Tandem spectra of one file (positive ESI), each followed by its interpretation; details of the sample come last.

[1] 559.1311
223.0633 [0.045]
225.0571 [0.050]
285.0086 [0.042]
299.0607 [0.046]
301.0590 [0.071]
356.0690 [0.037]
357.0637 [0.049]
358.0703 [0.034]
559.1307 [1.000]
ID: Likely siloxane background ion. This scan alone may not settle the call. RT = 9.0 min

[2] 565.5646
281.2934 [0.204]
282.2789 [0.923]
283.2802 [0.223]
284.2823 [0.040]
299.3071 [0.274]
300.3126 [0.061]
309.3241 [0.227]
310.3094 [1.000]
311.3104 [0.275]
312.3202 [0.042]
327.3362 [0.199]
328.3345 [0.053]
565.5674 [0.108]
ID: [M+H]+ of C36H72N2O2; probably N-[2-(hexadecanoylamino)ethyl]octadecanamide, CCCCCCCCCCCCCCCCCC(=O)NCCNC(=O)CCCCCCCCCCCCCCC or a near isomer. Class: Fatty Acyls. RT = 10.1 min.
Annotated peaks: 281.2934: C18H37N2+ | 282.2789: C18H36NO+ | 299.3071: C18H39N2O+ | 310.3094: C20H40NO+ | 327.3362: C20H43N2O+ | 565.5674: precursor
Structure candidates for C36H72N2O2 [M+H]+, most likely first: N-[2-(hexadecanoylamino)ethyl]octadecanamide, CCCCCCCCCCCCCCCCCC(=O)NCCNC(=O)CCCCCCCCCCCCCCC: 0.73 | not listed: 0.27

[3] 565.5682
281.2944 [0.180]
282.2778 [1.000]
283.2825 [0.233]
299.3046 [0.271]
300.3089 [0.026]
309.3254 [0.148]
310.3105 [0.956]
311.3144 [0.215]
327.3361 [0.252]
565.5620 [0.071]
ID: [M+H]+ of C36H72N2O2; probably N-[2-(hexadecanoylamino)ethyl]octadecanamide, CCCCCCCCCCCCCCCCCC(=O)NCCNC(=O)CCCCCCCCCCCCCCC or a near isomer. Class: Fatty Acyls. RT = 10.1 min.
Annotated peaks: 281.2944: C18H37N2+ | 282.2778: C18H36NO+ | 299.3046: C18H39N2O+ | 309.3254: C20H41N2+ | 310.3105: C20H40NO+ | 327.3361: C20H43N2O+ | 565.5620: precursor
Structure candidates for C36H72N2O2 [M+H]+, most likely first: N-[2-(hexadecanoylamino)ethyl]octadecanamide, CCCCCCCCCCCCCCCCCC(=O)NCCNC(=O)CCCCCCCCCCCCCCC: 0.73 | not listed: 0.27

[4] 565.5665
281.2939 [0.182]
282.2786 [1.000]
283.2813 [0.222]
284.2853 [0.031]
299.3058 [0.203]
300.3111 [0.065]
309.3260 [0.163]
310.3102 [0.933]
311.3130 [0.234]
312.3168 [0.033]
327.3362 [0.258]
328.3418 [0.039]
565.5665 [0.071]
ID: [M+H]+ of C36H72N2O2; probably N-[2-(hexadecanoylamino)ethyl]octadecanamide, CCCCCCCCCCCCCCCCCC(=O)NCCNC(=O)CCCCCCCCCCCCCCC or a near isomer. Class: Fatty Acyls. RT = 10.2 min.
Annotated peaks: 281.2939: C18H37N2+ | 282.2786: C18H36NO+ | 299.3058: C18H39N2O+ | 309.3260: C20H41N2+ | 310.3102: C20H40NO+ | 327.3362: C20H43N2O+ | 565.5665: precursor
Structure candidates for C36H72N2O2 [M+H]+, most likely first: N-[2-(hexadecanoylamino)ethyl]octadecanamide, CCCCCCCCCCCCCCCCCC(=O)NCCNC(=O)CCCCCCCCCCCCCCC: 0.73 | not listed: 0.27

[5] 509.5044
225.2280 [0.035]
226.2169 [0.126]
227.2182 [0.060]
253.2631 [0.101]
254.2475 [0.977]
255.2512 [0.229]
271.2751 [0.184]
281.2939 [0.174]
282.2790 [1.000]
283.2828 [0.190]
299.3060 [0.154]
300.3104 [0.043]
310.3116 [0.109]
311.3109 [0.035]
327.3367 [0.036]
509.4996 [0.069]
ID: Tentatively N-[2-(tetradecanoylamino)ethyl]hexadecanamide, CCCCCCCCCCCCCCCC(=O)NCCNC(=O)CCCCCCCCCCCCC or a related isomer (C32H64N2O2, [M+H]+). Class: Fatty Acyls. RT = 11.2 min.
Annotated peaks: 226.2169: C14H28NO+ | 253.2631: C16H33N2+ | 254.2475: C16H32NO+ | 271.2751: C16H35N2O+ | 281.2939: C18H37N2+ | 282.2790: C18H36NO+ | 299.3060: C18H39N2O+ | 310.3116: C20H40NO+ | 509.4996: precursor
Structure candidates for C32H64N2O2 [M+H]+, most likely first: N-[2-(tetradecanoylamino)ethyl]hexadecanamide, CCCCCCCCCCCCCCCC(=O)NCCNC(=O)CCCCCCCCCCCCC: 0.50 | not listed: 0.50

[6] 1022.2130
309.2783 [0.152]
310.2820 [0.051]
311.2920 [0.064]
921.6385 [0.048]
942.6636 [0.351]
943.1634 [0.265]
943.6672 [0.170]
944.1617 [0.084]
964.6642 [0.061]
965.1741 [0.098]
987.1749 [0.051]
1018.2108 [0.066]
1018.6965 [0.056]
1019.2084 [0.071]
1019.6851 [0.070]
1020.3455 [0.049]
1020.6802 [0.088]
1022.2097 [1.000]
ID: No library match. No formula scored well. Mass differences fit H2O + NH3 to 987.1749, C6H6 to 944.1617. RT = 11.6 min

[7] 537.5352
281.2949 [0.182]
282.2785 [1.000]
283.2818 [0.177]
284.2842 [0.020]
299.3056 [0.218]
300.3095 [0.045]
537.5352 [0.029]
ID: Tentatively N-[2-(hexadecanoylamino)ethyl]hexadecanamide, CCCCCCCCCCCCCCCC(=O)NCCNC(=O)CCCCCCCCCCCCCCC or a related isomer (C34H68N2O2, [M+H]+). Class: Fatty Acyls. RT = 12.0 min.
Annotated peaks: 281.2949: C18H37N2+ | 282.2785: C18H36NO+ | 299.3056: C18H39N2O+ | 537.5352: precursor
Structure candidates for C34H68N2O2 [M+H]+, most likely first: N-[2-(hexadecanoylamino)ethyl]hexadecanamide, CCCCCCCCCCCCCCCC(=O)NCCNC(=O)CCCCCCCCCCCCCCC: 0.68 | not listed: 0.32

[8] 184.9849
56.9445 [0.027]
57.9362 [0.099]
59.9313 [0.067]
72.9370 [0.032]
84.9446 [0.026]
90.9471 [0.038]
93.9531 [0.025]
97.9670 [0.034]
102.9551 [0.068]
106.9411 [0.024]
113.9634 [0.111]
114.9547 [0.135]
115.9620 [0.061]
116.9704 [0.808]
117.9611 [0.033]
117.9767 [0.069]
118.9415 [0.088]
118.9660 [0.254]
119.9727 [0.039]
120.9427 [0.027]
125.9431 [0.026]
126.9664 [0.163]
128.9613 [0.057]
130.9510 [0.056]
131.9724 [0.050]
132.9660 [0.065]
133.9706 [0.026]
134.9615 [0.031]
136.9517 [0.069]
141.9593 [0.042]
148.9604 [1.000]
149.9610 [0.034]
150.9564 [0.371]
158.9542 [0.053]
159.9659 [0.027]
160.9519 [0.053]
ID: Likely inorganic or metal-containing ion. RT = 13.2 min

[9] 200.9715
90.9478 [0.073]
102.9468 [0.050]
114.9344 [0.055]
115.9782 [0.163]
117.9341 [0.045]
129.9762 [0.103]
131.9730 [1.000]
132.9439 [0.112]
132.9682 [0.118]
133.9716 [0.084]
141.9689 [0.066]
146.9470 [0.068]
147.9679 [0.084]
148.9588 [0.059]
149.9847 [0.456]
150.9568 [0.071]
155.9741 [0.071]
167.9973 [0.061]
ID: Likely inorganic or metal-containing ion. RT = 13.4 min

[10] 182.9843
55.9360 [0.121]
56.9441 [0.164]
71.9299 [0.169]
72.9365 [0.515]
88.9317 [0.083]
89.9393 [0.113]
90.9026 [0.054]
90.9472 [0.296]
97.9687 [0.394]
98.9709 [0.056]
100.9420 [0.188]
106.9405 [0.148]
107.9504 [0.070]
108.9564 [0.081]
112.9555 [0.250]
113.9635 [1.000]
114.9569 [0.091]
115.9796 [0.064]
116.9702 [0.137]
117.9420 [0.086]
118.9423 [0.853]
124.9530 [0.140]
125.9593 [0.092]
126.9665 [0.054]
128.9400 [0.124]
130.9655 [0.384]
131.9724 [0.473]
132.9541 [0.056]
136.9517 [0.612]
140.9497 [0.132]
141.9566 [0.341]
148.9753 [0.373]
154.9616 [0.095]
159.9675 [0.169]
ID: Likely inorganic or metal-containing ion. RT = 13.5 min

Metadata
Mass spectrometer: maXis
Study design: Food and beverage samples from Italy, including plants, insects, dairy and processed foods, were profiled by untargeted LC-MS/MS after ethanol-water extraction. The design is a survey of many food types, with no treatment groups.
Run details: run type: blank; method: C18 reverse phase, positive ESI, maXis Impact HD
Title: GFOP - Food - Italy - Italy plate2
